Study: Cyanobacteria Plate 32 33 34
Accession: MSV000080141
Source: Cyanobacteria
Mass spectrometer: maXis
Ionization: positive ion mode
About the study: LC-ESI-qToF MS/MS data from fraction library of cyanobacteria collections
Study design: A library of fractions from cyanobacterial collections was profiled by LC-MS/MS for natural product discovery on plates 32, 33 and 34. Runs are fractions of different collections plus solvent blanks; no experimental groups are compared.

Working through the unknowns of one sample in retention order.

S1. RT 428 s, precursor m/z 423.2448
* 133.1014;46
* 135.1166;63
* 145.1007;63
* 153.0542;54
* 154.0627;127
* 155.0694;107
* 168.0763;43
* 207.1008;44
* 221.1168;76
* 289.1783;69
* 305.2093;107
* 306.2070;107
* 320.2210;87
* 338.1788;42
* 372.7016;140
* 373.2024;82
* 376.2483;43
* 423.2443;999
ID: Small ions: 145.1007 C11H13+, 135.1166 C10H15+, 133.1014 C10H13+. Formula: undetermined. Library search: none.

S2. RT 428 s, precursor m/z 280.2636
* 95.0856;169 C7H11+
* 105.0689;162 C8H9+
* 107.0853;131 C8H11+
* 109.1009;179 C8H13+
* 119.0853;185 C9H11+
* 123.1154;123
* 133.1022;113 C10H13+
* 135.1167;154 C10H15+
* 142.1223;111 C8H16NO+
* 147.1167;149 C11H15+
* 149.1335;130
* 165.1642;243 C12H21+
* 175.1489;116
* 179.1783;153 C13H23+
* 245.2250;462 C18H29+ loss of H2O + NH3
* 263.2367;999 C18H31O+ loss of NH3
* 264.2403;148
* 280.2635;511 C18H34NO+ (precursor)
ID: A weak lead: FA 18:2 amide, C18H33NO, [M+H]+.

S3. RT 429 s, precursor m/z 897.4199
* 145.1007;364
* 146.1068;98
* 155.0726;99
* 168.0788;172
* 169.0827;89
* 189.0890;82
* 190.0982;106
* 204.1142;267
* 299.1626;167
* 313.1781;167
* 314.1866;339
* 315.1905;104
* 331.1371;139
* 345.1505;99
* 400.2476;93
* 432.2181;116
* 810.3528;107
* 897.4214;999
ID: Small ions: 145.1007 C11H13+. Formula: undetermined. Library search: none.

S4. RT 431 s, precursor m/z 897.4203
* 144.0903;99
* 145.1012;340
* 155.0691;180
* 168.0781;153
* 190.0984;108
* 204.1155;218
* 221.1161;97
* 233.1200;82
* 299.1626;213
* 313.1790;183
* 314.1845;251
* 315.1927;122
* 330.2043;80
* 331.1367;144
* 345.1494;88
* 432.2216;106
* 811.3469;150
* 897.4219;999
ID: Small ions: 145.1012 C11H13+. Formula: undetermined. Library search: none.

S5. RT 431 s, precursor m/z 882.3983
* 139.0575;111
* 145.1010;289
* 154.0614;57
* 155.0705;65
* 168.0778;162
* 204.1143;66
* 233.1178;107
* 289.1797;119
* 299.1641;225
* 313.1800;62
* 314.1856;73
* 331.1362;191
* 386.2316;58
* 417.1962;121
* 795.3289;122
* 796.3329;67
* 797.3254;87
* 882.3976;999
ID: Small ions: 145.1010 C11H13+. Formula: undetermined. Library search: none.

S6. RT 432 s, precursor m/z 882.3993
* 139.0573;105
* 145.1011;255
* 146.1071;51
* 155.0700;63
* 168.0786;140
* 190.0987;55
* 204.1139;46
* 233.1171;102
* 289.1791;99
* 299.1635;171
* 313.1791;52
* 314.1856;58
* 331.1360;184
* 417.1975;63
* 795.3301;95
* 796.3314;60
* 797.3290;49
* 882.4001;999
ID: Small ions: 145.1011 C11H13+. Formula: undetermined. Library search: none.

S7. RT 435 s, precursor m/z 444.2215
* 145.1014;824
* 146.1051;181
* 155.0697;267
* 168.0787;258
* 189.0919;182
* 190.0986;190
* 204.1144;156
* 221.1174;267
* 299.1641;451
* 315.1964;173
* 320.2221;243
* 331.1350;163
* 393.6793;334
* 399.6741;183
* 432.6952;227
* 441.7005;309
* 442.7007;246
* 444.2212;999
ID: Small ions: 145.1014 C11H13+. Formula: undetermined. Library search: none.

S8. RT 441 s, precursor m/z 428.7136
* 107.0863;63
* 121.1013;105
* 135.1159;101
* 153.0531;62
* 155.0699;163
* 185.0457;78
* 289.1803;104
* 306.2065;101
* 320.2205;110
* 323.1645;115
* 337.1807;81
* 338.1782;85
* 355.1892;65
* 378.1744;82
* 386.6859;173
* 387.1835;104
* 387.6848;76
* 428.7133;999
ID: Small ions: 121.1013 C9H13+, 107.0863 C8H11+. Formula: undetermined. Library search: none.

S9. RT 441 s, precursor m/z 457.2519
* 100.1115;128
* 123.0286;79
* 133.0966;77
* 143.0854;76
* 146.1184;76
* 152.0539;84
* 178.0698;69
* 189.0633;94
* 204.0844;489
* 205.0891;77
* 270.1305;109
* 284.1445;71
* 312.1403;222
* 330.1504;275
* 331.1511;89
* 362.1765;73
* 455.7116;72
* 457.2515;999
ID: Small ions: 146.1184 C7H16NO2+, 143.0854 C11H11+, 133.0966 C5H13N2O2+, 100.1115 C6H14N+. Formula: undetermined. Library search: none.

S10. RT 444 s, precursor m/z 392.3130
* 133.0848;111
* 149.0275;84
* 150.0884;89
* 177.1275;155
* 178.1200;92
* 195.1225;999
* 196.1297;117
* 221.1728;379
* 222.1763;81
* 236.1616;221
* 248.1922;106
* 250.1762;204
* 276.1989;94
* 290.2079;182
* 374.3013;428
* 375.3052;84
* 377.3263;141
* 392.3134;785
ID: Precursor loses H2O to 374.3013. Formula candidates: C19H42N3O5+ (73% of fragment height). Top candidate: [M+H]+ of C19H41N3O5. If C19H42N3O5+: fragment formulas: 374.3013 C19H40N3O4+, 290.2079 C13H28N3O4+, 250.1762 C10H24N3O4+, 196.1297 C6H18N3O4+, 195.1225 C8H19O5+, 177.1275 C12H17O+. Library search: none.

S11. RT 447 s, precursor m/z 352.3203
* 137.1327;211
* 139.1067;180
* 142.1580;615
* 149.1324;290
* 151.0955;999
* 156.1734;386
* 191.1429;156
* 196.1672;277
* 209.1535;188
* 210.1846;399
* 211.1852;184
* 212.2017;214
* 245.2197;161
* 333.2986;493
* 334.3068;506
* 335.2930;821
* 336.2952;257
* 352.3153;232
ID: Ion formula probably C22H42NO2+.

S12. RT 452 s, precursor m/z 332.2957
* 95.0854;31 C7H11+
* 107.0861;50 C8H11+
* 109.1024;47
* 121.1013;58 C9H13+
* 123.1166;36 C9H15+
* 135.1173;53 C10H15+
* 140.1069;104 C8H14NO+
* 149.1318;129 C11H17+
* 154.1225;23 C9H16NO+
* 163.1482;94 C12H19+
* 177.1643;28 C13H21+
* 184.1694;37 C11H22NO+
* 191.1789;159 C14H23+
* 192.1808;25
* 205.1942;31 C15H25+
* 217.1939;31 C16H25+
* 273.2564;44 C20H33+ loss of C2H5NO
* 332.2952;999 C22H38NO+ (precursor)
ID: C22H38NO+; most likely C22H37NO as [M+H]+. No structure assigned.
Candidates for C22H37NO [M+H]+, with the chance of each: CC(=O)NCC=C(C)CCC=C(C)CCC=C(C)CCC=C(C)C, p=0.22; other, p=0.78

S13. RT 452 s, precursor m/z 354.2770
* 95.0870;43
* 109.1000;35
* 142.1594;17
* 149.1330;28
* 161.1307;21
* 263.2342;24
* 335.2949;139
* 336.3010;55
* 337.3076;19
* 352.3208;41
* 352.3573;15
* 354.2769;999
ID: Composition C22H37NNaO+; not identified further. Another ion of the same compound would help confirm this.

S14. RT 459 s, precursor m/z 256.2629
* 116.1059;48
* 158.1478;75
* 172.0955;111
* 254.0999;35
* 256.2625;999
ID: Ion formula probably C16H34NO+. A better scan would help confirm this.

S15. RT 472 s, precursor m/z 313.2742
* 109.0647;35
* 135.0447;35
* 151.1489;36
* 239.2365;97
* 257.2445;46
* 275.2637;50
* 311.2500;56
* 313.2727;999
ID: Ion formula probably C19H37O3+.

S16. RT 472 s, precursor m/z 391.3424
* 107.0722;44
* 133.0856;200
* 149.0232;45
* 151.0943;73
* 155.0684;31
* 177.1138;103
* 178.1165;35
* 195.1232;999 C8H19O5+
* 196.1256;61
* 239.2398;41
* 313.2731;26
* 336.3287;28
ID: Tentatively 2-[2-[2-(2-tetradecoxyethoxy)ethoxy]ethoxy]ethanol, CCCCCCCCCCCCCCOCCOCCOCCOCCO or a related isomer (C22H46O5, [M+H]+).
Candidates for C22H46O5 [M+H]+, with the chance of each: 2-[2-[2-(2-tetradecoxyethoxy)ethoxy]ethoxy]ethanol, CCCCCCCCCCCCCCOCCOCCOCCOCCO, p=0.59; other, p=0.41

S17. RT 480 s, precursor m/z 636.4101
* 105.0345;144 C7H5O+
* 121.0642;43 C8H9O+
* 135.0802;44 C9H11O+
* 149.0597;999 C9H9O2+
* 150.0618;122
* 165.0909;41 C10H13O2+
* 179.1094;40
* 193.0834;43
* 232.1484;48
* 233.1898;62 C16H25O+
* 277.2130;38
* 304.2601;120
* 351.2501;34
* 353.2647;234
* 354.2714;71
* 359.2228;44 C22H31O4+
* 418.2075;34
* 636.4088;785 C35H58NO9+ (precursor)
ID: C35H58NO9+; most likely C35H54O9 as [M+NH4]+. No structure assigned. Likely class: Benzene and substituted derivatives.
Candidates for C35H54O9 [M+NH4]+, with the chance of each: CC(C)(C)CC(C)(C)c1ccc(OCCOCCOCCOCCOCCOCCOCCOC(=O)c2ccccc2)cc1 (in silico), p=0.17; CCCCCCCCc1ccc(OCCOCCOCCOCCOCCOCCOCCOC(=O)c2ccccc2)cc1, p=0.04; other, p=0.79

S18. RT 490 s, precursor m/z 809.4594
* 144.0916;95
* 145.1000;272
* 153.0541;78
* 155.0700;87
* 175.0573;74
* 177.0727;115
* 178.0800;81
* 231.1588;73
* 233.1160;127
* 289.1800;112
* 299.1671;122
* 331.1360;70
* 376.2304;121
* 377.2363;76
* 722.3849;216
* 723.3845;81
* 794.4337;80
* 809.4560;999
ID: Formula: undetermined. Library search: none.

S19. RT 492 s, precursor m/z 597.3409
* 116.0536;80
* 135.0804;48 C9H11O+
* 149.0611;57
* 153.0536;61 C8H9O3+
* 155.0693;50 C8H11O3+
* 172.1150;48
* 189.1284;54 C13H17O+
* 199.1502;46
* 234.1368;49
* 307.1855;92
* 308.1884;48
* 376.2460;559
* 377.2534;99 C19H37O7+
* 391.2726;54
* 494.2759;54
* 582.4767;47
* 595.3629;167
* 597.3400;999 C33H50NaO8+ (precursor)
ID: C33H50NaO8+; most likely C33H50O8 as [M+Na]+. No structure assigned. Another ion of the same compound would help confirm this.

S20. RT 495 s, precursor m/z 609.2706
* 271.1697;55 C18H23O2+
* 475.2169;51 C32H29NO3+•
* 476.2199;85
* 477.2292;71 C30H29N4O2+
* 485.2262;94
* 507.1958;53 C34H25N3O2+•
* 515.2419;95
* 531.2382;156 C33H31N4O3+ loss of C2H6O3
* 532.2420;72
* 549.2440;62
* 550.2501;67
* 551.2559;66 C34H35N2O5+ loss of CH2N2O
* 559.2355;54 C34H31N4O4+ loss of CH6O2
* 591.2592;102 C35H35N4O5+ loss of H2O
* 592.2543;60
* 607.2571;194
* 607.3467;57
* 609.2719;999 C35H37N4O6+ (precursor)
ID: Ion formula probably C35H37N4O6+.

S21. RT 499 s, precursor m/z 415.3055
* 103.0384;28
* 109.1005;35
* 119.0836;28
* 129.0546;45 C6H9O3+
* 130.0567;32
* 141.0542;263 C7H9O3+
* 159.0654;53 C7H11O4+
* 181.1261;31
* 239.2365;34
* 313.2738;831 C19H37O3+
* 314.2760;231
* 315.2753;27
* 335.2215;53 C20H31O4+ loss of C3H12O2
* 397.2942;999 C23H41O5+ loss of H2O
* 398.2962;177
* 399.3038;36
* 413.2696;30
* 413.3202;73
ID: Ion formula probably C23H43O6+.

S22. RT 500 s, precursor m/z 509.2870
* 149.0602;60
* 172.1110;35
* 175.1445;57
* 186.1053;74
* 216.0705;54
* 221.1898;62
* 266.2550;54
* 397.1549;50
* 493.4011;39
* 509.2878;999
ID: Composition C29H42NaO6+; not identified further. Another ion of the same compound would help confirm this.

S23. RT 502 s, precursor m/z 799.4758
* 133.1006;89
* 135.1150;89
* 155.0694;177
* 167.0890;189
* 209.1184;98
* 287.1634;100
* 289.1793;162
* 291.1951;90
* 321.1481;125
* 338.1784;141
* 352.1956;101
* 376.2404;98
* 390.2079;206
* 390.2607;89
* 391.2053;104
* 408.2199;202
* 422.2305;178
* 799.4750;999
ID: Small ions: 133.1006 C10H13+. Formula: undetermined. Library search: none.

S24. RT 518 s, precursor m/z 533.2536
* 358.2315;50
* 442.2160;42 C32H28NO+ loss of CH5N3O2
* 461.2338;40 C30H29N4O+ loss of C3H4O2
* 471.2474;39
* 473.2380;40
* 477.2633;64 C31H33N4O+ loss of C2O2
* 485.1926;52
* 486.2067;41
* 490.2351;57
* 500.2207;99 C32H28N4O2+•
* 501.2234;73
* 503.2309;45
* 505.2516;73
* 506.2592;48
* 515.2421;629 C33H31N4O2+ loss of H2O
* 516.2461;204
* 531.2391;69
* 533.2531;999 C33H33N4O3+ (precursor)
ID: Ion formula probably C33H33N4O3+.

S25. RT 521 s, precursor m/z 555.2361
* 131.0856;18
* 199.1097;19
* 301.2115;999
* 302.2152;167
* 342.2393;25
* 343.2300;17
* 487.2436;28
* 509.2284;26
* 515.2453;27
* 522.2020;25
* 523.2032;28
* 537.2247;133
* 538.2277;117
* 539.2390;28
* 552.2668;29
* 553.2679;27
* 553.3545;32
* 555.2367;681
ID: Ion formula probably C33H32N4NaO3+. Another ion of the same compound would help confirm this.
